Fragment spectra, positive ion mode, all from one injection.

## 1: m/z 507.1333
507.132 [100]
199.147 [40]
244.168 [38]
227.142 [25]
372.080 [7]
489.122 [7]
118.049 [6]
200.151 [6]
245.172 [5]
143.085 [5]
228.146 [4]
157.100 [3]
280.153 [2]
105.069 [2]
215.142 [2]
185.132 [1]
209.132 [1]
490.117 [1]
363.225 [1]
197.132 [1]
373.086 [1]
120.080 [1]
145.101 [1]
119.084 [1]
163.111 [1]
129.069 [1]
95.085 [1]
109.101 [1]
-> Precursor loses H2O to 489.122. By mass alone: 157.100 C12H13+, 143.085 C11H11+, 118.049 C4H8NO3+. Formula: undetermined. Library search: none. Elutes at 238 s.

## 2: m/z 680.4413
89.059 [100] <C4H9O2+>
133.085 [98] <C6H13O3+>
177.111 [21] <C8H17O4+>
87.043 [15] <C4H7O2+>
107.070 [8] <C4H11O3+>
131.070 [7] <C6H11O3+>
175.096 [4] <C8H15O4+>
130.086 [4]
68.917 [4]
394.842 [3]
579.545 [3]
77.944 [3]
347.016 [3]
357.361 [3]
437.458 [2]
394.773 [2]
92.901 [2]
341.096 [2]
65.012 [2]
314.742 [2]
222.043 [2]
-> Likely formula C30H62O15 ([M+NH4]+, ion C30H66NO15+). Class: Organooxygen compounds. Elutes at 257 s.
Structure candidates for C30H62O15 [M+NH4]+, most likely first: CCOCCOCCOCCOCCOCCOCCOCCOCCOCCOCCOCCOCCOCCOCCO: 0.43; OCCOCCOCCOCCOCCOCCOCCCCOCCOCCOCCOCCOCCOCCOCCO: 0.17; none of these: 0.40

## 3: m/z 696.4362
89.059 [100] <C4H9O2+ from *CCOCCO>
133.085 [95] <C6H13O3+ from *CCOCCOCCO>
87.043 [22] <C4H7O2+>
177.111 [16] <C8H17O4+ from *CCOCCOCCOCCO>
107.070 [10] <C4H11O3+ from *OCCOCCO>
131.069 [8] <C6H11O3+>
175.094 [6]
302.208 [6]
140.107 [5]
-> [M+NH4]+ of C30H62O16, probably HO-PEG15-OH, OCCOCCOCCOCCOCCOCCOCCOCCOCCOCCOCCOCCOCCOCCOCCO. Class: Organooxygen compounds. Elutes at 267 s.
Structure candidates for C30H62O16 [M+NH4]+, most likely first: HO-PEG15-OH, OCCOCCOCCOCCOCCOCCOCCOCCOCCOCCOCCOCCOCCOCCOCCO: 0.89; none of these: 0.11

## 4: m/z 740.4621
89.059 [100] <C4H9O2+ from *CCOCCO>
133.085 [93] <C6H13O3+ from *CCOCCOCCO>
87.043 [20] <C4H7O2+>
177.111 [17] <C8H17O4+ from *CCOCCOCCOCCO>
107.069 [8] <C4H11O3+ from *OCCOCCO>
131.070 [7] <C6H11O3+>
117.090 [4] <C6H13O2+>
130.086 [4]
175.096 [4]
73.064 [2]
-> [M+NH4]+ of C32H66O17, probably HO-PEG16-OH, OCCOCCOCCOCCOCCOCCOCCOCCOCCOCCOCCOCCOCCOCCOCCOCCO. Class: Organooxygen compounds. Elutes at 274 s.
Structure candidates for C32H66O17 [M+NH4]+, most likely first: HO-PEG16-OH, OCCOCCOCCOCCOCCOCCOCCOCCOCCOCCOCCOCCOCCOCCOCCOCCO: 0.84; none of these: 0.16

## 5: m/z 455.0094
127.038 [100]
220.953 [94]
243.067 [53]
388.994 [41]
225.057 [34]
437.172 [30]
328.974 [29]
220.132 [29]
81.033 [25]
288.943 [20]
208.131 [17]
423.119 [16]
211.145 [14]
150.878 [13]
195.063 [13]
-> By mass alone: 127.038 C6H7O3+, 81.033 C5H5O+. Formula: undetermined. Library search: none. Elutes at 282 s.

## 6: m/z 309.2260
59.049 [100] <C3H7O+>
117.090 [70] <C6H13O2+>
175.132 [9] <C9H19O3+>
155.069 [9] <C8H11O3+>
291.156 [9]
292.117 [8]
245.116 [7]
291.119 [7]
277.154 [6]
278.247 [6]
263.126 [6]
57.033 [6] <C3H5O+>
281.155 [5]
249.107 [5]
245.187 [5]
273.108 [4]
221.115 [4]
281.114 [4]
231.099 [4]
217.121 [4]
203.107 [4]
263.142 [4]
99.079 [3]
115.075 [3]
273.147 [3]
112.111 [3]
135.079 [3]
101.095 [3]
-> [M+H]+ of C15H32O6; probably PPG (5), CC(O)COC(C)COC(C)COC(C)COC(C)CO or a near isomer. A better scan would help confirm this. Elutes at 299 s.
Structure candidates for C15H32O6 [M+H]+, most likely first: PPG (5), CC(O)COC(C)COC(C)COC(C)COC(C)CO: 0.38; CC(O)COC(C)COCC(C)OCC(C)OCC(C)O: 0.08; none of these: 0.54

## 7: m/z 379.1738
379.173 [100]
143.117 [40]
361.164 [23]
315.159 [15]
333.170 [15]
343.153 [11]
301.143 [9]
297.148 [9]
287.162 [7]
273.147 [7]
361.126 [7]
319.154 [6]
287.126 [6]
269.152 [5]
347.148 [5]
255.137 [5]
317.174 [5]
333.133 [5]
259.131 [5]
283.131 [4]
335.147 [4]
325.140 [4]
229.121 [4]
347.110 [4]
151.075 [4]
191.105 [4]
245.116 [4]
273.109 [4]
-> Ion formula C20H27O7+; adduct and structure open. A better scan would help confirm this. Elutes at 320 s.

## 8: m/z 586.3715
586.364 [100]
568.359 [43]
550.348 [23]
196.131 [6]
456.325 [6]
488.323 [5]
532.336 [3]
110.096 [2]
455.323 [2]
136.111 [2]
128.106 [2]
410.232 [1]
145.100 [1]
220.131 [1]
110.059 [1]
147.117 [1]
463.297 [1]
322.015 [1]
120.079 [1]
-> Precursor loses H2O to 568.359, 2 H2O to 550.348. Formula: undetermined. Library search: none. Elutes at 348 s.

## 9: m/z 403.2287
403.227 [100] <precursor>
331.207 [27] <C15H32NaO6+ loss of C3H4O2>
332.210 [3]
359.303 [1]
385.160 [1]
-> Ion formula probably C18H36NaO8+. Elutes at 349 s.

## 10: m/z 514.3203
215.126 [100] <C11H19O4+>
259.152 [19] <C13H23O5+>
303.177 [15]
497.369 [14]
89.059 [8] <C4H9O2+>
347.202 [7]
288.139 [7]
178.206 [4]
133.084 [4]
223.814 [4]
126.090 [4]
109.064 [3]
152.840 [3]
182.152 [3]
221.260 [3]
358.885 [3]
178.947 [3]
337.411 [3]
127.126 [3]
329.920 [3]
133.858 [3]
-> Likely formula C23H44O11 ([M+NH4]+, ion C23H48NO11+). A better scan would help confirm this. Elutes at 350 s.

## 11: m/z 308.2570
240.194 [100] <C14H26NO2+ loss of C5H8>
308.257 [77] <precursor>
238.179 [39] <C14H24NO2+ loss of C5H10>
172.132 [38] <C9H18NO2+>
170.116 [27] <C9H16NO2+>
116.070 [23] <C5H10NO2+>
104.070 [23] <C4H10NO2+>
69.069 [22] <C5H9+>
184.132 [19] <C10H18NO2+>
290.175 [13]
262.144 [9]
276.119 [8]
290.140 [6]
272.170 [6]
248.132 [6]
276.159 [5]
244.136 [3]
280.136 [3]
102.054 [3]
258.112 [2]
166.158 [2]
272.135 [2]
188.079 [2]
138.091 [2]
230.125 [2]
255.136 [2]
121.872 [2]
151.074 [2]
-> Ion formula probably C19H34NO2+. Elutes at 355 s.

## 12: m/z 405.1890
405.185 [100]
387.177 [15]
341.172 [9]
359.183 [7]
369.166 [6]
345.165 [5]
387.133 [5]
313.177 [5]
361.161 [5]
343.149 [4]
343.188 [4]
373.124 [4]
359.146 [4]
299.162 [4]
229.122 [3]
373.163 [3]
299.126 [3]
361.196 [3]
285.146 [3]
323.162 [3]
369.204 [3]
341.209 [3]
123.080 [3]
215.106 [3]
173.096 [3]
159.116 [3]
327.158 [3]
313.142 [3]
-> Precursor loses H2O to 387.177, 2 H2O to 369.166, CH2O2 to 359.183, CH2O2 + H2O to 341.172. Candidate ion formulas, none certain: C22H29O7+ (score 0.87, explains 58%). If right, neutral C22H28O7, [M+H]+. Under C22H29O7+: main product ions: 387.177 C22H27O6+, 369.166 C22H25O5+, 359.183 C21H27O5+, 359.146 C20H23O6+, 343.188 C21H27O4+, 341.172 C21H25O4+, 327.158 C20H23O4+, 323.162 C21H23O3+, 313.177 C20H25O3+, 313.142 C19H21O4+, 299.162 C19H23O3+, 299.126 C18H19O4+, 285.146 C18H21O3+, 215.106 C14H15O2+, 159.116 C12H15+, 123.080 C8H11O+. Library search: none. Elutes at 359 s.

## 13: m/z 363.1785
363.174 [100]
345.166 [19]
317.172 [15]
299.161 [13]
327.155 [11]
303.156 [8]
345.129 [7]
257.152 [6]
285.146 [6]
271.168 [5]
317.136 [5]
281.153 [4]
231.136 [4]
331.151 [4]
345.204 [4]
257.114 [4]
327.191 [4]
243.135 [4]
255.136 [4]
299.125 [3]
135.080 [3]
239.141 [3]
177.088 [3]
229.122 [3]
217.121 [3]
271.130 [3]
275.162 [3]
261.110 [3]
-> Precursor loses H2O to 345.166, 2 H2O to 327.155, CH2O2 to 317.172, CH2O2 + H2O to 299.161. By mass alone: 135.080 C9H11O+. Formula: undetermined. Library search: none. Elutes at 360 s.

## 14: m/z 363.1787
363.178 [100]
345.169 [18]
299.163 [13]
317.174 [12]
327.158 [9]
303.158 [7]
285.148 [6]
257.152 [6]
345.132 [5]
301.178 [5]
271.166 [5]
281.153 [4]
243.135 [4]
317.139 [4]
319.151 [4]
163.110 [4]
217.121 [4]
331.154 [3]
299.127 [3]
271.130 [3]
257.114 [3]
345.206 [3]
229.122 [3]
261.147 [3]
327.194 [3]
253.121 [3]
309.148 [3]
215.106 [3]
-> Likely formula C20H26O6 ([M+H]+, ion C20H27O6+). Elutes at 364 s.

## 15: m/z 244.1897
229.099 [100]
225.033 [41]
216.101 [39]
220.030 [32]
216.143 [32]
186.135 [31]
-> Ion formula probably C13H26NO3+. A better scan would help confirm this. Elutes at 386 s.

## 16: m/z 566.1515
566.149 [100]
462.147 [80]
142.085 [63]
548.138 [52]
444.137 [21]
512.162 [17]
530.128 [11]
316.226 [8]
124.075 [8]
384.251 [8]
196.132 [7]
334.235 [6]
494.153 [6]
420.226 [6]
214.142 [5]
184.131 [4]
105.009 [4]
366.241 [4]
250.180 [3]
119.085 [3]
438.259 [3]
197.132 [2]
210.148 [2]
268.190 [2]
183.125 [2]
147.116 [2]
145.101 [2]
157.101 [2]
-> Precursor loses H2O to 548.138, 2 H2O to 530.128. By mass alone: 142.085 C7H12NO2+, 124.075 C7H10NO+. Formula: undetermined. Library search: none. Elutes at 400 s.

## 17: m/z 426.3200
426.319 [100] <precursor>
408.308 [20] <C24H42NO4+ loss of H2O>
366.298 [17] <C22H40NO3+ loss of C2H4O2>
348.288 [12]
137.095 [10] <C9H13O+>
372.287 [6] <C24H38NO2+ loss of 3 H2O>
254.211 [6]
170.116 [6] <C9H16NO2+>
390.299 [5]
330.276 [5] <C22H36NO+ loss of C2H8O4>
266.209 [3] <C16H28NO2+>
109.100 [3] <C8H13+>
88.038 [3] <C3H6NO2+>
95.085 [3] <C7H11+>
408.224 [3]
107.084 [3] <C8H11+>
121.100 [2] <C9H13+>
346.306 [2]
163.110 [2] <C11H15O+>
155.106 [2] <C9H15O2+>
161.132 [2] <C12H17+>
364.318 [2] <C23H42NO2+ loss of CH2O3>
408.177 [2]
151.111 [2] <C10H15O+>
394.081 [2]
175.146 [2] <C13H19+>
135.116 [2] <C10H15+>
244.152 [1] <C12H22NO4+>
-> Likely formula C24H43NO5 ([M+H]+, ion C24H44NO5+). Elutes at 403 s.

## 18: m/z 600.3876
600.388 [100] <precursor>
550.348 [88] <C34H48NO5+ loss of CH6O2>
213.147 [46] <C12H21O3+>
568.363 [33]
582.370 [12]
532.332 [8]
568.141 [8]
257.174 [5] <C14H25O4+>
173.131 [5] <C13H17+>
115.024 [5]
582.259 [5]
481.024 [5]
184.072 [4]
237.964 [4]
135.079 [4] <C9H11O+>
150.025 [4]
75.898 [4]
76.035 [4]
59.081 [4]
51.903 [4]
66.097 [3]
-> Ion formula probably C35H54NO7+. A better scan would help confirm this. Elutes at 404 s.

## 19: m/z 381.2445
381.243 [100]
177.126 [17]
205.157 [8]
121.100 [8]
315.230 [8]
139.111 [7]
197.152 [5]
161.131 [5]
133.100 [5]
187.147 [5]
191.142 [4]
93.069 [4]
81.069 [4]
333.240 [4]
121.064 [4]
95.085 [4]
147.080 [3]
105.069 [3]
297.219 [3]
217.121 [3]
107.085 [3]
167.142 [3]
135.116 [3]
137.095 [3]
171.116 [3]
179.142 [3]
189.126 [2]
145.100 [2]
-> Precursor loses CH4S to 333.240. Candidate ion formulas, none certain: C22H37O3S+ (score 0.75, explains 100%). Under C22H37O3S+: peaks explained: 333.240 C21H33O3+, 315.230 C21H31O2+, 297.219 C21H29O+, 217.121 C14H17O2+, 205.157 C14H21O+, 197.152 C12H21O2+, 191.142 C13H19O+, 189.126 C13H17O+, 187.147 C14H19+, 179.142 C12H19O+, 177.126 C12H17O+, 171.116 C13H15+, 167.142 C11H19O+, 161.131 C12H17+, 147.080 C10H11O+, 145.100 C11H13+, 139.111 C9H15O+, 137.095 C9H13O+, 135.116 C10H15+, 133.100 C10H13+, 121.100 C9H13+, 121.064 C8H9O+, 107.085 C8H11+, 105.069 C8H9+, 95.085 C7H11+, 93.069 C7H9+, 81.069 C6H9+. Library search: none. Elutes at 413 s.

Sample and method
Source given for the study: environmental samples
Acquired on: LTQ Orbitrap Elite
Sample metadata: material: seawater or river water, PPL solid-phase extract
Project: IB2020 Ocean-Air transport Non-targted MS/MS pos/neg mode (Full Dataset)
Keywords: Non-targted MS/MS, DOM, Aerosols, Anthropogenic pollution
